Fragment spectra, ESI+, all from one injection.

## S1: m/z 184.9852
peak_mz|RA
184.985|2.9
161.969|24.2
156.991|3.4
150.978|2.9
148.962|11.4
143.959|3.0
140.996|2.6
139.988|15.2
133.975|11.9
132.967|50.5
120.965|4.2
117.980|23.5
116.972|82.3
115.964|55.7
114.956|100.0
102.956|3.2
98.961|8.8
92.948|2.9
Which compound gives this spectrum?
Reads as inorganic or metal-containing ion. Observed at 715 s.

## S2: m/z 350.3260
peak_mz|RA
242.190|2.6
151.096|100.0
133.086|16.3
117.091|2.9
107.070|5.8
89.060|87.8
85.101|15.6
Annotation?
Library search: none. Formula: undetermined. Small ions: 151.096 C6H15O4+, 107.070 C4H11O3+, 89.060 C4H9O2+, 85.101 C6H13+. Observed at 665 s.

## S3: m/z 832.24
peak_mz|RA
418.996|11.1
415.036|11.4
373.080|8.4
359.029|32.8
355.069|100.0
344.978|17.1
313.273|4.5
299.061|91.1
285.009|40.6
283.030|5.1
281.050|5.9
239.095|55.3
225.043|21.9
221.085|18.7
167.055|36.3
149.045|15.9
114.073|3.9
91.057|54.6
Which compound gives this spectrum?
Reads as siloxane background ion. Observed at 719 s.

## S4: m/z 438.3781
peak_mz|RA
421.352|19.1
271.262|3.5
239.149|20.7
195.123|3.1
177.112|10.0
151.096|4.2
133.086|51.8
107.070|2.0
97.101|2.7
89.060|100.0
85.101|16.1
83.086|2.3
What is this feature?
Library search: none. Formula: undetermined. Small ions: 89.060 C4H9O2+, 85.101 C6H13+. Observed at 665 s.

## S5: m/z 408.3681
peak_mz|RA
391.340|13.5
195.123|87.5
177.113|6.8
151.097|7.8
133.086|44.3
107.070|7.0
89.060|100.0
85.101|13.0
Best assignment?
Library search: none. Formula: undetermined. Small ions: 151.097 C6H15O4+, 107.070 C4H11O3+, 89.060 C4H9O2+, 85.101 C6H13+. Observed at 675 s.

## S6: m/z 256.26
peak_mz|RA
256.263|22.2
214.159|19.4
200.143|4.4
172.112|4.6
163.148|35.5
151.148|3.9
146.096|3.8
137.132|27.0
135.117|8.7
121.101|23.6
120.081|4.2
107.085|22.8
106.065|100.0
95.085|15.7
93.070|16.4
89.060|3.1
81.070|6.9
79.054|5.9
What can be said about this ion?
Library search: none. Formula: undetermined. Observed at 675 s.

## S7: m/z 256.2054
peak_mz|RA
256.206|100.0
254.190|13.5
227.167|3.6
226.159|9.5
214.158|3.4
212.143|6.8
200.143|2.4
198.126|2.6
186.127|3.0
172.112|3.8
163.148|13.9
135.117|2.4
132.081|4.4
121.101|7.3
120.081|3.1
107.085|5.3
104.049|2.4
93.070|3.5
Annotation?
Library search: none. Formula: undetermined. Small ions: 172.112 C12H14N+, 163.148 C12H19+, 135.117 C10H15+, 132.081 C9H10N+, 121.101 C9H13+, 120.081 C8H10N+, 107.085 C8H11+, 104.049 C7H6N+, 93.070 C7H9+. Observed at 648 s.

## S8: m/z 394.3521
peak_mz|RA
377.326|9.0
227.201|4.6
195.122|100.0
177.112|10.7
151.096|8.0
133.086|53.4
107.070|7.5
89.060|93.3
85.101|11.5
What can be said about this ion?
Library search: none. Formula: undetermined. Small ions: 151.096 C6H15O4+, 107.070 C4H11O3+, 89.060 C4H9O2+, 85.101 C6H13+. Observed at 664 s.

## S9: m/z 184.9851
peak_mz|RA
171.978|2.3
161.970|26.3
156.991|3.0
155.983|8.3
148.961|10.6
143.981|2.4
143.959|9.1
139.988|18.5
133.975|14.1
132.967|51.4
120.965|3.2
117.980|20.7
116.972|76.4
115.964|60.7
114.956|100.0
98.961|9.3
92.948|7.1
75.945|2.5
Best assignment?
Reads as inorganic or metal-containing ion. Observed at 705 s.

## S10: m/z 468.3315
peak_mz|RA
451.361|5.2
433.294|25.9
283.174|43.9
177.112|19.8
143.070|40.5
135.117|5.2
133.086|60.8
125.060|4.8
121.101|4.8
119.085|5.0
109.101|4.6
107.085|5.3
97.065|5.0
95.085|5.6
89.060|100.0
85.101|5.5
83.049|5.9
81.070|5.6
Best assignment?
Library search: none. Formula: undetermined. Small ions: 143.070 C7H11O3+, 135.117 C10H15+, 119.085 C9H11+, 107.085 C8H11+, 95.085 C7H11+, 89.060 C4H9O2+, 85.101 C6H13+, 83.049 C5H7O+, 81.070 C6H9+. Observed at 647 s.

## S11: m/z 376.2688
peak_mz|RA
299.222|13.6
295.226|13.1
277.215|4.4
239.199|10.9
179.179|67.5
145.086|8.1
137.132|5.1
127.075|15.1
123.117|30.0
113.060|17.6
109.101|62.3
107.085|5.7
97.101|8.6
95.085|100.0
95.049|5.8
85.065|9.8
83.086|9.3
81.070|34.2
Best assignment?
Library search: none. Formula: undetermined. Small ions: 137.132 C10H17+, 127.075 C7H11O2+, 123.117 C9H15+, 113.060 C6H9O2+, 109.101 C8H13+, 107.085 C8H11+, 97.101 C7H13+, 95.085 C7H11+, 95.049 C6H7O+, 85.065 C5H9O+, 83.086 C6H11+, 81.070 C6H9+. Observed at 645 s.

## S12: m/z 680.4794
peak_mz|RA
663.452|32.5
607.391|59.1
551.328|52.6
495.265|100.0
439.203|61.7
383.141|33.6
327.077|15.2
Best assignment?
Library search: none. Formula: undetermined. Observed at 666 s.

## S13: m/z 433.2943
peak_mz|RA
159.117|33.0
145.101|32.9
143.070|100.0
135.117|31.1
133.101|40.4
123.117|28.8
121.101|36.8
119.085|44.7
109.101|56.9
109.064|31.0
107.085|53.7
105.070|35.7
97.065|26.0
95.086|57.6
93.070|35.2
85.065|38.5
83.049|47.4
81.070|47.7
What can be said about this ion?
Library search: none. Formula: undetermined. Small ions: 159.117 C12H15+, 143.070 C7H11O3+, 135.117 C10H15+, 123.117 C9H15+, 121.101 C9H13+, 119.085 C9H11+, 109.101 C8H13+, 109.064 C7H9O+, 107.085 C8H11+, 105.070 C8H9+, 97.065 C6H9O+, 95.086 C7H11+, 93.070 C7H9+, 85.065 C5H9O+, 83.049 C5H7O+, 81.070 C6H9+. Observed at 634 s.

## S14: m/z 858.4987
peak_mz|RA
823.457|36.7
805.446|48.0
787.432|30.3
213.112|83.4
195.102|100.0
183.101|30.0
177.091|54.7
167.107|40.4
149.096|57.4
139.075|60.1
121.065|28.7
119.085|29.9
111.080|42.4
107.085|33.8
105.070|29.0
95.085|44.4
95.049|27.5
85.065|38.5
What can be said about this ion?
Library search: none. Formula: undetermined. Small ions: 149.096 C10H13O+, 139.075 C8H11O2+, 121.065 C8H9O+, 119.085 C9H11+, 111.080 C7H11O+, 107.085 C8H11+, 105.070 C8H9+, 95.085 C7H11+, 95.049 C6H7O+, 85.065 C5H9O+. Observed at 659 s.

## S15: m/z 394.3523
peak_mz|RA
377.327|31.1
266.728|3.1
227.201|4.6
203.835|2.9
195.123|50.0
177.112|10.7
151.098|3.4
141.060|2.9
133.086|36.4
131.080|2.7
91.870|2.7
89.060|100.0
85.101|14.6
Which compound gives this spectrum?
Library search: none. Formula: undetermined. Small ions: 89.060 C4H9O2+, 85.101 C6H13+. Observed at 669 s.

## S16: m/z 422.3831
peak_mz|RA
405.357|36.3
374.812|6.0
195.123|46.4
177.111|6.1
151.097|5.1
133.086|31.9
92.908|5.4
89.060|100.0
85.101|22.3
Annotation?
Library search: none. Formula: undetermined. Small ions: 89.060 C4H9O2+, 85.101 C6H13+. Observed at 698 s.

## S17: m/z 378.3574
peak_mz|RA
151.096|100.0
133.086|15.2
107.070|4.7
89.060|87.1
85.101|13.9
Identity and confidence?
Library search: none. Formula: undetermined. Small ions: 151.096 C6H15O4+, 89.060 C4H9O2+, 85.101 C6H13+. Observed at 692 s.

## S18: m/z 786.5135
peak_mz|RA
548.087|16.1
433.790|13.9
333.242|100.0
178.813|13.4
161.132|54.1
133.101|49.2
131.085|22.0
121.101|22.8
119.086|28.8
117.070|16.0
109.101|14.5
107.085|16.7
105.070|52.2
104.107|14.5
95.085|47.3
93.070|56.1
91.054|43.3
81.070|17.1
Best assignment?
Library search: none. Formula: undetermined. Small ions: 161.132 C12H17+, 131.085 C10H11+, 121.101 C9H13+, 119.086 C9H11+, 117.070 C9H9+, 109.101 C8H13+, 107.085 C8H11+, 105.070 C8H9+, 104.107 C5H14NO+, 95.085 C7H11+, 93.070 C7H9+, 91.054 C7H7+, 81.070 C6H9+. Observed at 694 s.

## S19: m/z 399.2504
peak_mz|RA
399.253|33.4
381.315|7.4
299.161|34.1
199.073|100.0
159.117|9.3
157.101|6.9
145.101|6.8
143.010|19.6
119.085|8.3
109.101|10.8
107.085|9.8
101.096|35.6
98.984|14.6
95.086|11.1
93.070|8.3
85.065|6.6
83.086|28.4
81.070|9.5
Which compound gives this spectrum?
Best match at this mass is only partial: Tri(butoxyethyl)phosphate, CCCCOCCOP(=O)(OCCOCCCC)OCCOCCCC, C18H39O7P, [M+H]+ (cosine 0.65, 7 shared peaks). Formula: undetermined. Small ions: 159.117 C12H15+, 157.101 C12H13+, 119.085 C9H11+, 109.101 C8H13+, 107.085 C8H11+, 101.096 C6H13O+, 95.086 C7H11+, 93.070 C7H9+, 85.065 C5H9O+, 83.086 C6H11+, 81.070 C6H9+. Observed at 629 s.

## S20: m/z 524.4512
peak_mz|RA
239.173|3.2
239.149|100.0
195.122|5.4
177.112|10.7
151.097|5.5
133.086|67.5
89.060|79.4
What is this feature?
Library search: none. Formula: undetermined. Small ions: 89.060 C4H9O2+. Observed at 689 s.

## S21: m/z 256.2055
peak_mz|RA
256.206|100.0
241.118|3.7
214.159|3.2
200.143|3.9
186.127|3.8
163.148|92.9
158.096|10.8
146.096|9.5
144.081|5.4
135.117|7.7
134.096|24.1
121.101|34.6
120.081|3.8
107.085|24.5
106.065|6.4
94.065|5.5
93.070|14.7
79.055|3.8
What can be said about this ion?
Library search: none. Formula: undetermined. Small ions: 163.148 C12H19+, 158.096 C11H12N+, 146.096 C10H12N+, 144.081 C10H10N+, 135.117 C10H15+, 134.096 C9H12N+, 121.101 C9H13+, 107.085 C8H11+, 106.065 C7H8N+, 94.065 C6H8N+, 93.070 C7H9+. Observed at 662 s.

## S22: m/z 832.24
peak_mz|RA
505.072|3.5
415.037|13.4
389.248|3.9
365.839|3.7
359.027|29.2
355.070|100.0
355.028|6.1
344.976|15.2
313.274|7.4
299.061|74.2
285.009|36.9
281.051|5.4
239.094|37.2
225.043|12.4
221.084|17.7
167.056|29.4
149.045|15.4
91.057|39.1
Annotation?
Reads as siloxane background ion. Observed at 718 s.

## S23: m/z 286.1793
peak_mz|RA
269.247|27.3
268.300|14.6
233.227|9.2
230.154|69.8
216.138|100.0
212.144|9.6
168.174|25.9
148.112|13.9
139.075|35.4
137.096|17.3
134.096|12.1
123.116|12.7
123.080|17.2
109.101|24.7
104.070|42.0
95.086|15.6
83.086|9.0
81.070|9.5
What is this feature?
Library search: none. Formula: undetermined. Small ions: 168.174 C11H22N+, 148.112 C10H14N+, 137.096 C9H13O+, 134.096 C9H12N+, 123.116 C9H15+, 123.080 C8H11O+, 109.101 C8H13+, 104.070 C4H10NO2+, 95.086 C7H11+, 83.086 C6H11+, 81.070 C6H9+. Observed at 639 s.

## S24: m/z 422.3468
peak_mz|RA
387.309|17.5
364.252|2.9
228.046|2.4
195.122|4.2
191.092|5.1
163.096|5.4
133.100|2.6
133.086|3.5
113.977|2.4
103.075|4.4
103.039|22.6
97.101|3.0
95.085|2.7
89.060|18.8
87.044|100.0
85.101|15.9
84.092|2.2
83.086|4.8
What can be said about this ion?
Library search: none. Formula: undetermined. Small ions: 163.096 C7H15O4+, 103.039 C4H7O3+, 89.060 C4H9O2+, 87.044 C4H7O2+, 85.101 C6H13+. Observed at 673 s.

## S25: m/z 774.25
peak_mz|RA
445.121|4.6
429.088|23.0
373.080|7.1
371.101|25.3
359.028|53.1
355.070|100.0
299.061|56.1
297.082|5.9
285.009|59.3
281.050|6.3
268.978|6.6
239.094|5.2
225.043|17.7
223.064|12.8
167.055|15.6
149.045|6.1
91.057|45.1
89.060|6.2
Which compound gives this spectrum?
Reads as siloxane background ion. Observed at 687 s.
